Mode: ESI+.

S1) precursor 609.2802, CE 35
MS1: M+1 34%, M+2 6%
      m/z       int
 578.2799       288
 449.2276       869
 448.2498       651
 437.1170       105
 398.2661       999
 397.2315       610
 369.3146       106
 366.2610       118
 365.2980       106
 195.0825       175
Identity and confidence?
Best ion formula, uncertain: C33H41N2O9+. A better scan would help confirm this. Estimated probability 0.85. tR 1778 s.
Peak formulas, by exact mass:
- m/z 449.2276 C23H33N2O7+
- m/z 397.2315 C20H33N2O6+
- m/z 365.2980 C25H37N2+

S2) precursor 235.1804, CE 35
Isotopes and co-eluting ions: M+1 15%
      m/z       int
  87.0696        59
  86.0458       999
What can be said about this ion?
Best ion formula, uncertain: C14H23N2O+. A better scan would help confirm this. Some main peaks are unassigned, so the spectrum may be mixed. tR 1780 s.

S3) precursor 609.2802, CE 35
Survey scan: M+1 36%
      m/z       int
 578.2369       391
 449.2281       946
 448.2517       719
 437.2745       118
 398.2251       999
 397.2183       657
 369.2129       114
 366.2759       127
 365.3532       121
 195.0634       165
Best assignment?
Best ion formula, uncertain: C33H41N2O9+. tR 1780 s.

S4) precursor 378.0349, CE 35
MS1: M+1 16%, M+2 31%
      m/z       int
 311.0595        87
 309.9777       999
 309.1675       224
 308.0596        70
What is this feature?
Likely inorganic or metal-containing ion. A better scan would help confirm this. Estimated probability 0.78. tR 1781 s.

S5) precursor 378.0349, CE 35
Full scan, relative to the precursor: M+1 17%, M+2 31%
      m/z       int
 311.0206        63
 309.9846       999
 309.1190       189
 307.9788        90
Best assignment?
Likely inorganic or metal-containing ion. Estimated probability 0.65. tR 1783 s.

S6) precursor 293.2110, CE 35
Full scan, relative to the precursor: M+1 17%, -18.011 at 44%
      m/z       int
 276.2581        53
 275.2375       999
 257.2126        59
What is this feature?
Best ion formula, uncertain: C18H29O3+. A better scan would help confirm this. Some main peaks are unassigned, so the spectrum may be mixed. tR 1784 s.

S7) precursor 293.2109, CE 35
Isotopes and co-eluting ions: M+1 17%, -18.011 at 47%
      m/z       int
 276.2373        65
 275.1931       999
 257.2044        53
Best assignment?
Best ion formula, uncertain: C18H29O3+. A better scan would help confirm this. Some main peaks are unassigned, so the spectrum may be mixed. tR 1785 s.

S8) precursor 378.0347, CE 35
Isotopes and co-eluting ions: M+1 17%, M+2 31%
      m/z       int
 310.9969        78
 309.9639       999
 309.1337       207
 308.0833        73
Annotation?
Likely inorganic or metal-containing ion. A better scan would help confirm this. Estimated probability 0.78. tR 1785 s.

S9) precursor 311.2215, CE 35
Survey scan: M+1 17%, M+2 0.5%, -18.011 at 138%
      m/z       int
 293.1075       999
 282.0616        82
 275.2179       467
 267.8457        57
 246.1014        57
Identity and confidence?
Best ion formula, uncertain: C18H31O4+. Another ion of the same compound would help confirm this. Some main peaks are unassigned, so the spectrum may be mixed. tR 1785 s.

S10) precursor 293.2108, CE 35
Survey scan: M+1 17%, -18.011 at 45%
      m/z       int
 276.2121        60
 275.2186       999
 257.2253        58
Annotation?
Best ion formula, uncertain: C18H29O3+. A better scan would help confirm this. Some main peaks are unassigned, so the spectrum may be mixed. tR 1787 s.

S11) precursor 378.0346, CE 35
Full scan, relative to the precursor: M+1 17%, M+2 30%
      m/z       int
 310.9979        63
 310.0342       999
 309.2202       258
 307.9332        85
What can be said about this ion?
Likely inorganic or metal-containing ion. A better scan would help confirm this. Estimated probability 0.78. tR 1787 s.

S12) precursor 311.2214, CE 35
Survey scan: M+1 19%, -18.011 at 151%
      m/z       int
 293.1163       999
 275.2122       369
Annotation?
Best ion formula, uncertain: C18H31O4+. Another ion of the same compound would help confirm this. Some main peaks are unassigned, so the spectrum may be mixed. tR 1788 s.

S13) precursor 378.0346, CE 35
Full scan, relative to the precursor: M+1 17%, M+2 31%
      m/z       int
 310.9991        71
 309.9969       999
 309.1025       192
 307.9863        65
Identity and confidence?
Likely inorganic or metal-containing ion. A better scan would help confirm this. Estimated probability 0.78. tR 1789 s.

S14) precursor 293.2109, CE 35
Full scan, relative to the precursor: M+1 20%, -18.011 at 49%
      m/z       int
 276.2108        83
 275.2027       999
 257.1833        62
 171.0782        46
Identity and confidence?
Best ion formula, uncertain: C18H29O3+. Estimated probability 0.75. tR 1789 s.
Peak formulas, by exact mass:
- m/z 275.2027 C18H27O2+ (loss of H2O)
Candidates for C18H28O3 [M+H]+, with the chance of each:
- 8-[3-oxo-2-[(E)-pent-2-enyl]cyclopenten-1-yl]octanoic acid, CCC=CCC1=C(CCCCCCCC(=O)O)CCC1=O 10%
- other 90%

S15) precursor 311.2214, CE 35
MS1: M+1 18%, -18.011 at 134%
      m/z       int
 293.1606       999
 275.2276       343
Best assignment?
Best ion formula, uncertain: C18H31O4+. Another ion of the same compound would help confirm this. Some main peaks are unassigned, so the spectrum may be mixed. tR 1789 s.

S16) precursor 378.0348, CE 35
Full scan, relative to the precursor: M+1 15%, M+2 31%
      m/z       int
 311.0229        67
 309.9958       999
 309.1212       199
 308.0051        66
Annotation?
Likely inorganic or metal-containing ion. A better scan would help confirm this. Estimated probability 0.78. tR 1791 s.

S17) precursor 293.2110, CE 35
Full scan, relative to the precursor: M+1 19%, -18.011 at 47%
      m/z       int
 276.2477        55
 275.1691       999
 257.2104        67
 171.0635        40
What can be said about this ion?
Best ion formula, uncertain: C18H29O3+. A better scan would help confirm this. Some main peaks are unassigned, so the spectrum may be mixed. tR 1791 s.

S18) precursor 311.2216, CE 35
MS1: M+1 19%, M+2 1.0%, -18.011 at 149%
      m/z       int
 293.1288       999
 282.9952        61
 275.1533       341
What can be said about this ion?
Best ion formula, uncertain: C18H31O4+. Another ion of the same compound would help confirm this. Some main peaks are unassigned, so the spectrum may be mixed. tR 1791 s.

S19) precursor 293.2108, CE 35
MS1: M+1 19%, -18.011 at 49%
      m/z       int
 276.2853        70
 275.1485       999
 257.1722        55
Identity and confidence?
Best ion formula, uncertain: C18H29O3+. A better scan would help confirm this. Some main peaks are unassigned, so the spectrum may be mixed. tR 1793 s.

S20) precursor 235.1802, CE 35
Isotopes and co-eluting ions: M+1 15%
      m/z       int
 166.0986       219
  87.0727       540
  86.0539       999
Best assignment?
Best ion formula, uncertain: C14H23N2O+. Some main peaks are unassigned, so the spectrum may be mixed. tR 1793 s.

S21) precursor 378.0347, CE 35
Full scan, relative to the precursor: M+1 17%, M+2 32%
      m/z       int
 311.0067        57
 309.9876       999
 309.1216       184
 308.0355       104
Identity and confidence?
Likely inorganic or metal-containing ion. A better scan would help confirm this. Estimated probability 0.78. tR 1794 s.

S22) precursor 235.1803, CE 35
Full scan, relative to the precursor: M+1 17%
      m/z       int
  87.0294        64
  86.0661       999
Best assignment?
Best ion formula, uncertain: C14H23N2O+. A better scan would help confirm this. Some main peaks are unassigned, so the spectrum may be mixed. tR 1795 s.

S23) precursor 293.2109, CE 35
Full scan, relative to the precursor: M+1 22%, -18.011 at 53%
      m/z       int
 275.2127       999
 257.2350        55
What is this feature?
Best ion formula, uncertain: C18H29O3+. A better scan would help confirm this. Some main peaks are unassigned, so the spectrum may be mixed. tR 1795 s.

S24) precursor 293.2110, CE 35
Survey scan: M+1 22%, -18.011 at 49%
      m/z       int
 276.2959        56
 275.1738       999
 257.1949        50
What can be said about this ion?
The ion is C18H29O3+. A better scan would help confirm this. Some main peaks are unassigned, so the spectrum may be mixed. tR 1796 s.

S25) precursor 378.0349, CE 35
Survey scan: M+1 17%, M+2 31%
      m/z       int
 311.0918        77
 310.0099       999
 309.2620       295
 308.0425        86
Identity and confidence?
Likely inorganic or metal-containing ion. A better scan would help confirm this. Estimated probability 0.78. tR 1797 s.

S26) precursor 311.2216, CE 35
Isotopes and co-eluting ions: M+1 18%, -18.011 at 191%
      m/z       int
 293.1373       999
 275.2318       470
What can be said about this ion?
The ion is C18H31O4+. Another ion of the same compound would help confirm this. Some main peaks are unassigned, so the spectrum may be mixed. tR 1797 s.

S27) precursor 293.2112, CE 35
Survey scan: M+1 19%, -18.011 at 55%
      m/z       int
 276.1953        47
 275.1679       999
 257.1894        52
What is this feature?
The ion is C18H29O3+. A better scan would help confirm this. Some main peaks are unassigned, so the spectrum may be mixed. tR 1798 s.

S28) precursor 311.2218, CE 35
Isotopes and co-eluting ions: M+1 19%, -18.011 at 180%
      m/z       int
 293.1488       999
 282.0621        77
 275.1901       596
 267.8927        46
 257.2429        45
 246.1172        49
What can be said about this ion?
The ion is C18H31O4+. Another ion of the same compound would help confirm this. Some main peaks are unassigned, so the spectrum may be mixed. tR 1799 s.

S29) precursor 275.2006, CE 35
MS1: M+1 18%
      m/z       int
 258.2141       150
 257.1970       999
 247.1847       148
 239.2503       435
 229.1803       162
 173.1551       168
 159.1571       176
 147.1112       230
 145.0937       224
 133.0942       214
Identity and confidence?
The ion is C18H27O2+. Another ion of the same compound would help confirm this. Some main peaks are unassigned, so the spectrum may be mixed. tR 1799 s.

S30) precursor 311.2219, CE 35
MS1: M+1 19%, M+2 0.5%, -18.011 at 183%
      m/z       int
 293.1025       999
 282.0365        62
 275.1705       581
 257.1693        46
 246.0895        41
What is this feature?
The ion is C18H31O4+. Another ion of the same compound would help confirm this. Some main peaks are unassigned, so the spectrum may be mixed. tR 1800 s.

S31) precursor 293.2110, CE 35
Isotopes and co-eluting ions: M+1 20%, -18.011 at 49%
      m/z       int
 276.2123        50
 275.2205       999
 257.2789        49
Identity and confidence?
The ion is C18H29O3+. A better scan would help confirm this. Some main peaks are unassigned, so the spectrum may be mixed. tR 1802 s.

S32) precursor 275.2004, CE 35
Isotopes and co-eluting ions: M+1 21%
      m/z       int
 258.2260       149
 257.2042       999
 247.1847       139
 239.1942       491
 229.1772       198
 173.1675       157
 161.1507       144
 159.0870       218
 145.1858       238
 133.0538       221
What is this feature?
The ion is C18H27O2+. Another ion of the same compound would help confirm this. Some main peaks are unassigned, so the spectrum may be mixed. tR 1802 s.

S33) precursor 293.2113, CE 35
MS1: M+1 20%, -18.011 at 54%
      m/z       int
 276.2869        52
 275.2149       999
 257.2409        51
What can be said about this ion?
The ion is C18H29O3+. A better scan would help confirm this. Some main peaks are unassigned, so the spectrum may be mixed. tR 1804 s.

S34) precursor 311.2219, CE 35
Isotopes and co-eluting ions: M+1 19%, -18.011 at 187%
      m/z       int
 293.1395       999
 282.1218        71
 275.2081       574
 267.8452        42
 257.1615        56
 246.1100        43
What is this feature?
The ion is C18H31O4+. Another ion of the same compound would help confirm this. Some main peaks are unassigned, so the spectrum may be mixed. tR 1804 s.

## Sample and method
Listed for the study as a whole: Jatropha curcas, blank sample
Mass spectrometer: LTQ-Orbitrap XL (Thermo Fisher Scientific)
Sample: tissue: fruit; organism: Jatropha curcas; dev stage: stage 2
Study: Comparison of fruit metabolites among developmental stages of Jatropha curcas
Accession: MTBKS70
